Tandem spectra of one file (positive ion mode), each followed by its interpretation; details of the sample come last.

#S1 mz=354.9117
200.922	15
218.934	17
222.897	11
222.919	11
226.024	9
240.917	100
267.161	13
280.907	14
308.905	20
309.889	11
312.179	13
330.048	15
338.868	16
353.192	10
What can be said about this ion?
Mass differences fit CH3NO to 309.889, CH2O2 to 308.905. Retention 9.9 min.

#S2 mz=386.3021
95.083	11
113.073	10
159.078	26	C6H11N2O3+
175.117	11
193.943	10
203.915	10
235.900	11
247.880	11
258.025	10
291.112	9
293.114	9
368.882	11
369.275	100	C20H37N2O4+ (loss of NH3)
370.868	12
Annotation?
Ion C20H40N3O4+, likely [M+H]+ of C20H39N3O4; structure open. A better scan would help confirm this. Estimated probability 0.84. Retention 5.6 min.
Possible structures for C20H39N3O4 [M+H]+ (probability): Citrulline-C14:0, CCCCCCCCCCCCCC(=O)NC(CCCNC(N)=O)C(=O)O (in silico), p=11%; not listed, p=89%

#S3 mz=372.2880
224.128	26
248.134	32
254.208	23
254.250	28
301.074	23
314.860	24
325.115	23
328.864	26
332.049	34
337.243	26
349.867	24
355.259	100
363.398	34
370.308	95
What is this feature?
Mass differences fit NH3 to 355.259. Retention 5.2 min.

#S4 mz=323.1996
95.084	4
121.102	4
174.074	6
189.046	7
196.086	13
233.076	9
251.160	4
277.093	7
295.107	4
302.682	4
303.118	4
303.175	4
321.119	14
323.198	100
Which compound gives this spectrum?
No confident match or formula. Retention 7.2 min.

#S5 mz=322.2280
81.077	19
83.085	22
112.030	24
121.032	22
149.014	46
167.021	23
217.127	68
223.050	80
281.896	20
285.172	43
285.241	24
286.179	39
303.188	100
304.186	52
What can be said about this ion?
Not annotated. Retention 6.4 min.

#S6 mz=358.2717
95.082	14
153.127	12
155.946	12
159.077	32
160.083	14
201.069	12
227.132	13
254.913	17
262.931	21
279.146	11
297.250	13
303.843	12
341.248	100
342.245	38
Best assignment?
Ion formula probably C18H36N3O4+. A better scan would help confirm this. Retention 4.9 min.

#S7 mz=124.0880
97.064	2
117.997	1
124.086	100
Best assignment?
Ion C6H10N3+, likely [M+H]+ of C6H9N3; structure open. A better scan would help confirm this. Estimated probability 0.79. Retention 8.4 min.
Possible structures for C6H9N3 [M+H]+ (probability): 2-amino-4,6-dimethylpyrimidine, Cc1cc(C)nc(N)n1, p=33%; 2,5-dimethylpyrimidin-4-amine, Cc1ncc(C)c(N)n1, p=3%; not listed, p=64%

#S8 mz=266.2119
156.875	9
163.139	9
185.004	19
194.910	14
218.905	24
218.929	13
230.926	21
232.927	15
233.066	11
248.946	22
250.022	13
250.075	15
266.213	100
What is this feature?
Ion formula C14H29NNaO2+; adduct and structure open. This ion alone may not settle the call. Much of the strong signal is not assigned to this ion. Retention 5.3 min.

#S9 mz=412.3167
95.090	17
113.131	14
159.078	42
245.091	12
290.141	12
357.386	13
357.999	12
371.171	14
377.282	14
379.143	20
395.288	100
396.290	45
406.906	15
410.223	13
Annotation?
Mass differences fit NH3 to 395.288, H2O + NH3 to 377.282. Tentative formulas, best first: C22H42N3O4+ (score 0.51, explains 32%). The first would be C22H41N3O4 as [M+H]+. Assuming C22H42N3O4+: fragment formulas: 395.288 C22H39N2O4+, 377.282 C22H37N2O3+, 159.078 C6H11N2O3+. Retention 5.8 min.

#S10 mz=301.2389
93.071	13	C7H9+
95.083	17
107.085	14	C8H11+
109.100	37	C8H13+
121.101	28	C9H13+
149.133	11	C11H17+
191.179	100	C14H23+
192.177	16
209.190	77	C14H25O+ (loss of C3H8O3)
212.002	12
227.202	32	C14H27O2+ (loss of C3H6O2)
283.228	77	C17H31O3+ (loss of H2O)
284.226	13
301.239	48	precursor
Identity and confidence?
Ion C17H33O4+, likely [M+H]+ of C17H32O4; structure open. Estimated probability 0.79. Retention 6.0 min.

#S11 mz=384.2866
113.067	4
114.053	7	C5H8NO2+
159.076	10	C6H11N2O3+
177.057	4
191.178	11
209.184	6
226.215	5	C14H28NO+
280.079	3
313.197	4
327.878	6
367.259	100	C20H35N2O4+ (loss of NH3)
367.300	9
368.263	14
384.292	10
Which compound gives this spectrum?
Probably FA 14:1 amide of citrulline, C20H37N3O4, as [M+H]+. Estimated probability 0.74. Retention 5.2 min.

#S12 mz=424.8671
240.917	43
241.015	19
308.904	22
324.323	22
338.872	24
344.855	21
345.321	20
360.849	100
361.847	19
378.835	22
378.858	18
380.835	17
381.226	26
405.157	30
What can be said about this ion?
Mass differences fit CH2O2 to 378.858, CH2O2 + H2O to 360.849. Retention 8.7 min.

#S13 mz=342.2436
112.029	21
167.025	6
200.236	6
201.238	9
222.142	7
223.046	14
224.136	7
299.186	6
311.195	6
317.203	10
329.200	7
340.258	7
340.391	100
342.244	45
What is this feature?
Unknown. Retention 6.7 min.

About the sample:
Organism or sample type: Homo sapiens
Instrument: maXis
Clinical group: healthy
Material: facial skin swab
Extract: ethanol-water 1:1
Method: C18 reverse phase, ESI positive, maXis
Project: Shiseido skin samples
Tags: skin, beauty products
MassIVE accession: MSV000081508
